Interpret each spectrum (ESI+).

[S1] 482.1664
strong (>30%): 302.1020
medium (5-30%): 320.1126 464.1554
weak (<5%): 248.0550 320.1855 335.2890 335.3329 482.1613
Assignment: Neutral losses: H2O to 464.1554, C6H10O5 to 320.1126, C6H12O6 to 302.1020. Main product ions: 464.1554 C22H26NO10+, 320.1126 C16H18NO6+, 302.1020 C16H16NO5+. Ion C22H28NO11+, likely [M+H]+ of C22H27NO11; structure open. Estimated probability 0.89. Retention time: 239 s.

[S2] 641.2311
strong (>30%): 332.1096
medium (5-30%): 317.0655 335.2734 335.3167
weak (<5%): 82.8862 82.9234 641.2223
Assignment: Best ion formula, uncertain: C30H38N2NaO12+. This ion alone may not settle the call. Estimated probability 0.53. Retention time: 260 s.

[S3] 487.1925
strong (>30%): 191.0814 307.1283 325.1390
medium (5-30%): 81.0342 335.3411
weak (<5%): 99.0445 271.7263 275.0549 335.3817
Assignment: Neutral losses: C6H10O5 to 325.1390, C6H12O6 to 307.1283. Fragment formulas: 325.1390 C15H21N2O6+, 307.1283 C15H19N2O5+, 191.0814 C10H11N2O2+, 81.0342 C5H5O+. Ion C21H31N2O11+, likely [M+H]+ of C21H30N2O11; structure open. Estimated probability 0.79. Retention time: 222 s.

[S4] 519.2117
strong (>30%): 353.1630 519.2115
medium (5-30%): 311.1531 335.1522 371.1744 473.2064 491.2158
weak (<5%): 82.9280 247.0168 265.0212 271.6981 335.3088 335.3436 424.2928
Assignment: Neutral losses: CO to 491.2158, CH2O2 to 473.2064. Formula candidates: C29H31N2O7+, score 0.37; C25H37NaO8P+, score 0.25. Retention time: 231 s.

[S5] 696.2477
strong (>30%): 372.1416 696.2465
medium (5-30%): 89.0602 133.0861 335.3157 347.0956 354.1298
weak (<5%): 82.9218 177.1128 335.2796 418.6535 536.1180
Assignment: Neutral losses: C12H20O10 to 372.1416. Best ion formula, uncertain: C32H42NO16+. This scan alone may not settle the call. Estimated probability 0.64. Retention time: 265 s.

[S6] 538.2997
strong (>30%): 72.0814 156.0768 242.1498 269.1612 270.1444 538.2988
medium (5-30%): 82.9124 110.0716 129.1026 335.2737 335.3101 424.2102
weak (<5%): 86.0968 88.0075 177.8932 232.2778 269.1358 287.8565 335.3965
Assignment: Peaks explained: 270.1444 C12H20N3O4+, 156.0768 C6H10N3O2+. Ion C24H40N7O7+, likely [M+H]+ of C24H39N7O7; structure open. Likely class: Polypeptides. Estimated probability 0.82. Retention time: 219 s.

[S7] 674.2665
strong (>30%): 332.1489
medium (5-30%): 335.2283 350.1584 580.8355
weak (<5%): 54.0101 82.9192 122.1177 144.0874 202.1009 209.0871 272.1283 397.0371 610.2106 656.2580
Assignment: Fragment formulas: 350.1584 C18H24NO6+, 332.1489 C18H22NO5+. Best ion formula, uncertain: C30H44NO16+. Estimated probability 0.79. Retention time: 267 s.

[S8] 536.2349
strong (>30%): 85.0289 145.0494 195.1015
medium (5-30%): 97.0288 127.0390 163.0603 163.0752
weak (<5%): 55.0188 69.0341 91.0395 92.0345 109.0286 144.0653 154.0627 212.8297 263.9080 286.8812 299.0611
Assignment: Fragment formulas: 195.1015 C11H15O3+, 145.0494 C6H9O4+, 85.0289 C4H5O2+. Tentatively C=CCc1cc(OC)c(OC2OC(COC3OC(CO)C(O)C(O)C3O)C(O)C(O)C2O)c(OC)c1 or a related isomer (C23H34O13, [M+NH4]+). Estimated probability 0.52. Retention time: 275 s.
Chance of each structure for C23H34O13 [M+NH4]+: C=CCc1cc(OC)c(OC2OC(COC3OC(CO)C(O)C(O)C3O)C(O)C(O)C2O)c(OC)c1, p=23%; none of these, p=77%

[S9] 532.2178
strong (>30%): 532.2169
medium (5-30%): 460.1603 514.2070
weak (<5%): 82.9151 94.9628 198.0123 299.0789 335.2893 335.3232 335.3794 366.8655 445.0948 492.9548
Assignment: Neutral losses: H2O to 514.2070. Best ion formula, uncertain: C27H34NO10+. This ion alone may not settle the call. Estimated probability 0.68. Retention time: 254 s.

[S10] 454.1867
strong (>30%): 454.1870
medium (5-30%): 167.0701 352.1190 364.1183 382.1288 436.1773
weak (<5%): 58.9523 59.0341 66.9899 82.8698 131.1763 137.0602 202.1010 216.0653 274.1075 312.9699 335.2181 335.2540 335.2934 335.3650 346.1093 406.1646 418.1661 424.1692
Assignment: Neutral losses: H2O to 436.1773. Retention time: 262 s.

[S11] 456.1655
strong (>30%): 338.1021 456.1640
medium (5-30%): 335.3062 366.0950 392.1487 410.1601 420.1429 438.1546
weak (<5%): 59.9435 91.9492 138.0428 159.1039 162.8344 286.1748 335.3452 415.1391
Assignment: Neutral losses: H2O to 438.1546, CH2O2 to 410.1601, CH2O2 + H2O to 392.1487. Fragment formulas: 438.1546 C24H24NO7+, 420.1429 C24H22NO6+, 415.1391 C22H23O8+, 410.1601 C23H24NO6+, 392.1487 C23H22NO5+, 338.1021 C19H16NO5+. Best ion formula, uncertain: C24H26NO8+. Estimated probability 0.81. Retention time: 253 s.

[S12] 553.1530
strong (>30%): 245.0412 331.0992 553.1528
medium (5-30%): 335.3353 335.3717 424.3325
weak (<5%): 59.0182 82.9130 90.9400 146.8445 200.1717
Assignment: Ion C23H30NaO14+, likely [M+Na]+ of C23H30O14; structure open. This scan alone may not settle the call. Estimated probability 0.92. Retention time: 221 s.
Chance of each structure for C23H30O14 [M+Na]+: COc1cc2ccc(=O)oc2c(OC2OC(COC3OC(C)C(O)C(O)C3O)C(O)C(O)C2O)c1OC, p=12%; 2-methylchromone glycoside 1, COc1c(OC2OC(COC3OC(C)C(O)C(O)C3O)C(O)C(O)C2O)cc2oc(C)cc(=O)c2c1O, p=4%; COc1cc2ccc(=O)oc2c(OC)c1OC1OC(COC2OC(C)C(O)C(O)C2O)C(O)C(O)C1O (in silico), p=3%; none of these, p=81%

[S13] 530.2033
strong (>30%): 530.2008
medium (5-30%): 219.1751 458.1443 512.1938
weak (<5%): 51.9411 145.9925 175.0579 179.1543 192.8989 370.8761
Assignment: Neutral losses: H2O to 512.1938. Ion C27H32NO10+, likely [M+H]+ of C27H31NO10; structure open. This scan alone may not settle the call. Estimated probability 0.74. Retention time: 279 s.

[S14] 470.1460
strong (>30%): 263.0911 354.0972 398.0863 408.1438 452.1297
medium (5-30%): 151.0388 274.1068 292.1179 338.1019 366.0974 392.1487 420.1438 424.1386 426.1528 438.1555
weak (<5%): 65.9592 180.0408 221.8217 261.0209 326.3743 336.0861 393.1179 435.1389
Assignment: Formula candidates: C24H24NO9+, score 0.51. Assuming C24H24NO9+: assigned ions: 408.1438 C23H22NO6+, 398.0863 C20H16NO8+, 354.0972 C19H16NO6+, 338.1019 C19H16NO5+, 263.0911 C14H15O5+, 151.0388 C8H7O3+. Retention time: 250 s.

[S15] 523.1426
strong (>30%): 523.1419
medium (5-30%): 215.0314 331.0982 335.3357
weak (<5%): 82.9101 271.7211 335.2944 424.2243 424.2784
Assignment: Assigned ions: 331.0982 C21H15O4+, 215.0314 C10H8NaO4+. Tentatively COc1cc2ccc(=O)oc2cc1OC1OC(COC2OC(C)C(O)C(O)C2O)C(O)C(O)C1O or a related isomer (C22H28O13, [M+Na]+). Retention time: 202 s.

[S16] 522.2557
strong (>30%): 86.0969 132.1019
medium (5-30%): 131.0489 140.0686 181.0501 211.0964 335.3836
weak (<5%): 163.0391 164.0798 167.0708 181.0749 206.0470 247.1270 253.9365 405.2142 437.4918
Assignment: Best ion formula, uncertain: C23H40NO12+. This scan alone may not settle the call. Estimated probability 0.77. Retention time: 116 s.

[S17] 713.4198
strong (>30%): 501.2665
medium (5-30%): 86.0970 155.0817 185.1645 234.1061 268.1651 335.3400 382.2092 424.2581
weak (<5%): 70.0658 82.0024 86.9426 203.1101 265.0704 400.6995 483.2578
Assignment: Fragments with one fitting formula: 155.0817 C7H11N2O2+, 86.0970 C5H12N+. Retention time: 245 s.

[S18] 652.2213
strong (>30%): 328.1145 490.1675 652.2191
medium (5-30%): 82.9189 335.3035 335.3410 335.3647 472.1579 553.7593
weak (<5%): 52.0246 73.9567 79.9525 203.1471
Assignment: Neutral losses: C6H10O5 to 490.1675, C6H12O6 to 472.1579, C12H20O10 to 328.1145. Best ion formula, uncertain: C28H39NNaO15+. This ion alone may not settle the call. Estimated probability 0.70. Retention time: 252 s.

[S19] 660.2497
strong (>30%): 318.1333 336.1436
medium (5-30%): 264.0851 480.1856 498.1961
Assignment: Neutral losses: C6H10O5 to 498.1961, C6H12O6 to 480.1856, C12H20O10 to 336.1436. Fragment formulas: 498.1961 C23H32NO11+, 480.1856 C23H30NO10+, 336.1436 C17H22NO6+, 318.1333 C17H20NO5+. Ion C29H42NO16+, likely [M+H]+ of C29H41NO16; structure open. Estimated probability 0.83. Retention time: 255 s.

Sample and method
Organism: Ptelea trifoliata
Instrument: Orbitrap Fusion
Setting: botanical garden, adult live plants
Material: stem
Dataset: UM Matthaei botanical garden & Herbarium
